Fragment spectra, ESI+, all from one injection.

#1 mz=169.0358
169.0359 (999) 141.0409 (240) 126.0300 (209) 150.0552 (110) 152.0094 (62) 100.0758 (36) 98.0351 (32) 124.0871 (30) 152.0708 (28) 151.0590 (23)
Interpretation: Tentatively Uric acid, O=c1[nH]c(=O)c2[nH]c(O)nc2[nH]1 (C5H4N4O3, [M+H]+). Class: Imidazopyrimidines. (p = 0.61). Elutes at 0.3 min.
Assigned peaks: 98.0351 C3H4N3O+ (C2HNO2 lost); 126.0300 C4H4N3O2+ (HNCO lost); 141.0409 C4H5N4O2+ (CO lost); 169.0359 C5H5N4O3+ (precursor)
Ranked candidates for C5H4N4O3 [M+H]+: Uric acid, O=c1[nH]c(=O)c2[nH]c(O)nc2[nH]1 0.61; 2,4-dihydro-1H-pyrazolo[4,3-d]pyrimidine-3,5,7-trione, O=c1[nH]c(=O)c2[nH][nH]c(=O)c2[nH]1 0.12; 3-hydroxy-7,9-dihydropurine-2,8-dione, O=c1[nH]c2cnc(=O)n(O)c2[nH]1 0.04; (2,4,6-trioxo-1,3-diazinan-5-yl)cyanamide, N#CNC1C(=O)NC(=O)NC1=O 0.03; not listed 0.20

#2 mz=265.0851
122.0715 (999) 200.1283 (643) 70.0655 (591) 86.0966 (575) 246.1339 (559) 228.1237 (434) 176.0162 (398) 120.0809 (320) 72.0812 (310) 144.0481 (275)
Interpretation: Likely formula C9H16N2O5S ([M+H]+, ion C9H17N2O5S+). (p = 0.96). Elutes at 0.5 min.
Assigned peaks: 70.0655 C4H8N+; 72.0812 C4H10N+; 86.0966 C5H12N+; 120.0809 C8H10N+; 144.0481 C6H10NOS+; 176.0162 C9H6NOS+ (H11NO4 lost)
Ranked candidates for C9H16N2O5S [M+H]+: Asp-Met, CSCCC(NC(=O)C(N)CC(=O)O)C(=O)O 0.31; Methionyl-Aspartate, CSCCC(N)C(=O)NC(CC(=O)O)C(=O)O 0.09; CSCCC(NC=O)C(=O)NC(CO)C(=O)O 0.04; not listed 0.56

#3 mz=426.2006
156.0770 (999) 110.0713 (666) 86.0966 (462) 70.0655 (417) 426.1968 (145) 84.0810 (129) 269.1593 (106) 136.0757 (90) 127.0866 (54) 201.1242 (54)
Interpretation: Fragments with one fitting formula: 156.0770 C6H10N3O2+, 136.0757 C8H10NO+, 127.0866 C6H11N2O+, 110.0713 C5H8N3+, 86.0966 C5H12N+, 84.0810 C5H10N+, 70.0655 C4H8N+. Elutes at 0.7 min.

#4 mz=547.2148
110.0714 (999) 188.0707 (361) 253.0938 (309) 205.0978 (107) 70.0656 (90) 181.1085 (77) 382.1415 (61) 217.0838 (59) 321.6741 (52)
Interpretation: Likely formula C24H30N6O9 ([M+H]+, ion C24H31N6O9+). This scan alone may not settle the call. (p = 0.91). Elutes at 0.9 min.
Assigned peaks: 70.0656 C4H8N+; 110.0714 C5H8N3+; 181.1085 C8H13N4O+; 188.0707 C11H10NO2+; 205.0978 C11H13N2O2+; 217.0838 C9H9N6O+; 253.0938 C10H13N4O4+
Ranked candidates for C24H30N6O9 [M+H]+: NC(Cc1cnc[nH]1)C(=O)NC(CC(=O)O)C(=O)NC(CCC(=O)O)C(=O)NC(Cc1ccccc1)C(=O)O (in silico) 0.18; not listed 0.82

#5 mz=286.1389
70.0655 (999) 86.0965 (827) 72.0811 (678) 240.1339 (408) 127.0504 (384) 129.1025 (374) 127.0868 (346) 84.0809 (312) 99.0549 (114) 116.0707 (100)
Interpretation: Precursor loses CH2O2 to 240.1339. Tentative formulas, best first: C12H20N3O5+ (score 0.52, explains 91%). The first would be C12H19N3O5 as [M+H]+. Under C12H20N3O5+: main product ions: 240.1339 C11H18N3O3+, 129.1025 C6H13N2O+, 127.0868 C6H11N2O+, 127.0504 C5H7N2O2+, 116.0707 C5H10NO2+, 99.0549 C4H7N2O+, 86.0965 C5H12N+, 84.0809 C5H10N+, 72.0811 C4H10N+, 70.0655 C4H8N+. Elutes at 1.0 min.

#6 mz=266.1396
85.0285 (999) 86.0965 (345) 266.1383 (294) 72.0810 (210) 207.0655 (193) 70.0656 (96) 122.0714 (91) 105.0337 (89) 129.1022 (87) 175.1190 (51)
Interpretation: Best ion formula, uncertain: C14H20NO4+. (p = 0.66). Elutes at 2.0 min.
Assigned peaks: 70.0656 C4H8N+; 72.0810 C4H10N+; 85.0285 C4H5O2+; 86.0965 C5H12N+; 105.0337 C7H5O+; 207.0655 C11H11O4+ (C3H9N lost); 266.1383 C14H20NO4+ (precursor)

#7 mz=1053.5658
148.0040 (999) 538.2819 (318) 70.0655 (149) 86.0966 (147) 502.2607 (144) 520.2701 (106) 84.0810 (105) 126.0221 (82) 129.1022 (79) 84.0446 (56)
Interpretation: Fragments with one fitting formula: 129.1022 C6H13N2O+, 86.0966 C5H12N+, 84.0810 C5H10N+, 84.0446 C4H6NO+, 70.0655 C4H8N+. Elutes at 3.8 min.

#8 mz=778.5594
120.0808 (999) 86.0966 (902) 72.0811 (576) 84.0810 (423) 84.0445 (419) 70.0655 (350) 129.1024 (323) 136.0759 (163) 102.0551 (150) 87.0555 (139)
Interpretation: Fragments with one fitting formula: 136.0759 C8H10NO+, 129.1024 C6H13N2O+, 120.0808 C8H10N+, 102.0551 C4H8NO2+, 87.0555 C3H7N2O+, 86.0966 C5H12N+, 84.0810 C5H10N+, 84.0445 C4H6NO+, 72.0811 C4H10N+, 70.0655 C4H8N+. Elutes at 4.1 min.

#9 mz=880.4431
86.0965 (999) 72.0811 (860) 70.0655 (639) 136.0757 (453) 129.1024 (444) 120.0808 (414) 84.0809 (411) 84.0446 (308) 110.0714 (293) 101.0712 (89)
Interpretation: Fragments with one fitting formula: 136.0757 C8H10NO+, 129.1024 C6H13N2O+, 120.0808 C8H10N+, 110.0714 C5H8N3+, 101.0712 C4H9N2O+, 86.0965 C5H12N+, 84.0809 C5H10N+, 84.0446 C4H6NO+, 72.0811 C4H10N+, 70.0655 C4H8N+. Elutes at 4.2 min.

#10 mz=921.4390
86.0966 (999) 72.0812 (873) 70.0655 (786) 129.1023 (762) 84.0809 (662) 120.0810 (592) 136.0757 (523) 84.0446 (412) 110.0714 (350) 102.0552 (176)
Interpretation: Fragments with one fitting formula: 136.0757 C8H10NO+, 129.1023 C6H13N2O+, 120.0810 C8H10N+, 110.0714 C5H8N3+, 102.0552 C4H8NO2+, 86.0966 C5H12N+, 84.0809 C5H10N+, 84.0446 C4H6NO+, 72.0812 C4H10N+, 70.0655 C4H8N+. Elutes at 4.4 min.

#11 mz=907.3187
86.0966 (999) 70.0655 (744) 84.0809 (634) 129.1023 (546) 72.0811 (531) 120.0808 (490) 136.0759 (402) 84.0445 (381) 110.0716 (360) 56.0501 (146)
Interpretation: Fragments with one fitting formula: 136.0759 C8H10NO+, 129.1023 C6H13N2O+, 120.0808 C8H10N+, 110.0716 C5H8N3+, 86.0966 C5H12N+, 84.0809 C5H10N+, 84.0445 C4H6NO+, 72.0811 C4H10N+, 70.0655 C4H8N+, 56.0501 C3H6N+. Elutes at 4.4 min.

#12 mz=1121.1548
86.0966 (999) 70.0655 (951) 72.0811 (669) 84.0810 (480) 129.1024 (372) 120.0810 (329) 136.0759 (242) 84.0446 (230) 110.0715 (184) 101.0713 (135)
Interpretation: Fragments with one fitting formula: 136.0759 C8H10NO+, 129.1024 C6H13N2O+, 120.0810 C8H10N+, 110.0715 C5H8N3+, 101.0713 C4H9N2O+, 86.0966 C5H12N+, 84.0810 C5H10N+, 84.0446 C4H6NO+, 72.0811 C4H10N+, 70.0655 C4H8N+. Elutes at 4.6 min.

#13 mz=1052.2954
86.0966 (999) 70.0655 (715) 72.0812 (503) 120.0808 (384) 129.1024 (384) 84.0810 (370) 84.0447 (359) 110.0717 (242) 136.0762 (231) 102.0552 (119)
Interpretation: Fragments with one fitting formula: 136.0762 C8H10NO+, 129.1024 C6H13N2O+, 120.0808 C8H10N+, 102.0552 C4H8NO2+, 86.0966 C5H12N+, 84.0810 C5H10N+, 84.0447 C4H6NO+, 72.0812 C4H10N+, 70.0655 C4H8N+. Elutes at 4.9 min.

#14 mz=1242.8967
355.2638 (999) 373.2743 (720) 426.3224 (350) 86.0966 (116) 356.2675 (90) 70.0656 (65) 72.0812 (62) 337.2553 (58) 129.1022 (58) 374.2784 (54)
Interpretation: Fragments with one fitting formula: 129.1022 C6H13N2O+, 86.0966 C5H12N+, 72.0812 C4H10N+, 70.0656 C4H8N+. Elutes at 5.0 min.

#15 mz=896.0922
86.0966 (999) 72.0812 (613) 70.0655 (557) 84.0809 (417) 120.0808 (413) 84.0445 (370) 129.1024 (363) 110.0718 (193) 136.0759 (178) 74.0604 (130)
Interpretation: Fragments with one fitting formula: 136.0759 C8H10NO+, 129.1024 C6H13N2O+, 120.0808 C8H10N+, 86.0966 C5H12N+, 84.0809 C5H10N+, 84.0445 C4H6NO+, 74.0604 C3H8NO+, 72.0812 C4H10N+, 70.0655 C4H8N+. Elutes at 5.0 min.

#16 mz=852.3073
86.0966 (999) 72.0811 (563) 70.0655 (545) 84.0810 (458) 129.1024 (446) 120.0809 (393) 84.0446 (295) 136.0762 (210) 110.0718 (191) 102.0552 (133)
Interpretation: Fragments with one fitting formula: 136.0762 C8H10NO+, 129.1024 C6H13N2O+, 120.0809 C8H10N+, 102.0552 C4H8NO2+, 86.0966 C5H12N+, 84.0810 C5H10N+, 84.0446 C4H6NO+, 72.0811 C4H10N+, 70.0655 C4H8N+. Elutes at 5.0 min.

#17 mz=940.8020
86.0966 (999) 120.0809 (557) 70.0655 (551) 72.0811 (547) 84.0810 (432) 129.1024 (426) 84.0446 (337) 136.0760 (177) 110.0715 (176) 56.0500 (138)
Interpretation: Fragments with one fitting formula: 136.0760 C8H10NO+, 129.1024 C6H13N2O+, 120.0809 C8H10N+, 110.0715 C5H8N3+, 86.0966 C5H12N+, 84.0810 C5H10N+, 84.0446 C4H6NO+, 72.0811 C4H10N+, 70.0655 C4H8N+, 56.0500 C3H6N+. Elutes at 5.0 min.

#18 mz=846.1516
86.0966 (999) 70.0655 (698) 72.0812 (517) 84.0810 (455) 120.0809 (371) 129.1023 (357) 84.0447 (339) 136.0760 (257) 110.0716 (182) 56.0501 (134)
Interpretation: Fragments with one fitting formula: 136.0760 C8H10NO+, 129.1023 C6H13N2O+, 120.0809 C8H10N+, 110.0716 C5H8N3+, 86.0966 C5H12N+, 84.0810 C5H10N+, 84.0447 C4H6NO+, 72.0812 C4H10N+, 70.0655 C4H8N+, 56.0501 C3H6N+. Elutes at 5.2 min.

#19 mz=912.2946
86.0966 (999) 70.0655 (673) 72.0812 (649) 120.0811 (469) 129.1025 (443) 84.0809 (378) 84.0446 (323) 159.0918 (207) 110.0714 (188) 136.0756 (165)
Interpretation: Fragments with one fitting formula: 159.0918 C10H11N2+, 129.1025 C6H13N2O+, 120.0811 C8H10N+, 110.0714 C5H8N3+, 86.0966 C5H12N+, 84.0809 C5H10N+, 84.0446 C4H6NO+, 72.0812 C4H10N+, 70.0655 C4H8N+. Elutes at 5.3 min.

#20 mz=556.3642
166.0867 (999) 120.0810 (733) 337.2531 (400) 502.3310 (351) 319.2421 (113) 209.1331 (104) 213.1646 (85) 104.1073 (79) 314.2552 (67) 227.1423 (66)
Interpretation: Tentatively Phe-CA, CC(CCC(=O)NC(Cc1ccccc1)C(=O)O)C1CCC2C3C(O)CC4CC(O)CCC4(C)C3CC(O)C12C (C33H49NO6, [M+H]+). Class: Steroids and steroid derivatives. (p = 0.53). Elutes at 5.3 min.
Assigned peaks: 104.1073 C5H14NO+; 120.0810 C8H10N+; 166.0867 C9H12NO2+; 209.1331 C16H17+; 213.1646 C16H21+; 227.1423 C16H19O+; 319.2421 C24H31+; 337.2531 C24H33O+; 502.3310 C33H44NO3+ (3 H2O lost)
Ranked candidates for C33H49NO6 [M+H]+: Phe-CA, CC(CCC(=O)NC(Cc1ccccc1)C(=O)O)C1CCC2C3C(O)CC4CC(O)CCC4(C)C3CC(O)C12C 0.53; not listed 0.47

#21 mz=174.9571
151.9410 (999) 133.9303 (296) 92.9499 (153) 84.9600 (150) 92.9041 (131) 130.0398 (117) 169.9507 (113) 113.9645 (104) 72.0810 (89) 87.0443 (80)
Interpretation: Likely inorganic or metal-containing ion. (p = 0.80). Elutes at 7.2 min.
